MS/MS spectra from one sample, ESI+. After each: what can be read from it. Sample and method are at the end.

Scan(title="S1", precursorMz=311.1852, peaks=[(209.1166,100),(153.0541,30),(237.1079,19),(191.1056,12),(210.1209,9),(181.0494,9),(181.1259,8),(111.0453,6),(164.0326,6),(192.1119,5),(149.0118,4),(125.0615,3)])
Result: Best ion formula, uncertain: C17H27O5+. The call may need more than this one scan. tR 5.9 min.

Scan(title="S2", precursorMz=286.3093, peaks=[(286.3101,100,"C18H40NO+ precursor"),(186.2218,33,"C12H28N+"),(146.1540,23,"C8H20NO+"),(133.0650,6),(184.2010,6)])
Result: Best ion formula, uncertain: C18H40NO+. tR 5.6 min.

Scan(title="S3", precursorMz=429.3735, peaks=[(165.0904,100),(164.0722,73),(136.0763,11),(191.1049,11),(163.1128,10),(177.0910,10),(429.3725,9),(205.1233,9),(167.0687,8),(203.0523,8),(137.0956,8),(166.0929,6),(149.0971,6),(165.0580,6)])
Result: Best ion formula, uncertain: C29H49O2+. The call may need more than this one scan. tR 8.9 min.

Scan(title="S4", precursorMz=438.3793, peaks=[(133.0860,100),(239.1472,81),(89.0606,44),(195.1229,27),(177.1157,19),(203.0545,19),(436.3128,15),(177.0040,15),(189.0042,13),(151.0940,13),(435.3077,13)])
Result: Ion C23H52NO6+, likely [M+NH4]+ of C23H48O6; structure open. tR 8.1 min.

Scan(title="S5", precursorMz=585.3730, peaks=[(585.3745,100,"C30H53N2O9+ precursor"),(102.0916,34,"C5H12NO+"),(202.1084,17,"C9H16NO4+"),(284.1869,17,"C15H26NO4+"),(385.2636,12),(402.2124,9,"C19H32NO8+"),(128.1078,7,"C7H14NO+"),(291.0777,7),(203.0507,7),(123.1141,6),(285.1803,6,"C14H25N2O4+"),(467.3491,5,"C26H47N2O5+"),(386.2697,4),(558.0146,4),(145.0509,4,"C6H9O4+"),(324.2128,4)])
Result: Best ion formula, uncertain: C30H53N2O9+. tR 3.2 min.

Scan(title="S6", precursorMz=302.1964, peaks=[(202.1073,100,"C9H16NO4+"),(145.0500,55,"C6H9O4+"),(302.1979,22,"C15H28NO5+ precursor"),(162.0745,15),(109.0277,13,"C6H5O2+"),(203.1130,11),(123.1182,9),(127.0402,9,"C6H7O3+"),(102.0938,7),(203.0547,5),(101.0247,5),(85.0649,5,"C5H9O+"),(84.0817,5),(185.1078,5)])
Result: Best ion formula, uncertain: C15H28NO5+. The call may need more than this one scan. tR 0.6 min.

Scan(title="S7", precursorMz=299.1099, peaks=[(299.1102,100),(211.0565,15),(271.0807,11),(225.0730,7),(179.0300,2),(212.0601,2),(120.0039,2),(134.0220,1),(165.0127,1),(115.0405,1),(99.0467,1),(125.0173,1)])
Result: Composition C12H20NaO7+; not identified further. This ion alone may not settle the call. tR 4.8 min.

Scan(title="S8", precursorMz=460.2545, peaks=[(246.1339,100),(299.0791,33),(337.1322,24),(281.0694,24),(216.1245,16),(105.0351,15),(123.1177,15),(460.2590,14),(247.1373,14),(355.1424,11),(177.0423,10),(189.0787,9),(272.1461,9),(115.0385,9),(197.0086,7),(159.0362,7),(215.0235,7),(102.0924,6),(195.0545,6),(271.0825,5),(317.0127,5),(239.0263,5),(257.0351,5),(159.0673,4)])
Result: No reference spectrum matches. No confident formula. Fragments with one fitting formula: 123.1177 C9H15+, 115.0385 C5H7O3+, 102.0924 C5H12NO+. tR 3.6 min.

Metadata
Source given for the study: food metagenome
MS platform: maXis
Method: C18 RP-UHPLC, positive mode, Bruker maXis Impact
Extract: ethanol extraction
Beverage category: soda
Material: dr. pepper
Data set: GFOP beverage
Repository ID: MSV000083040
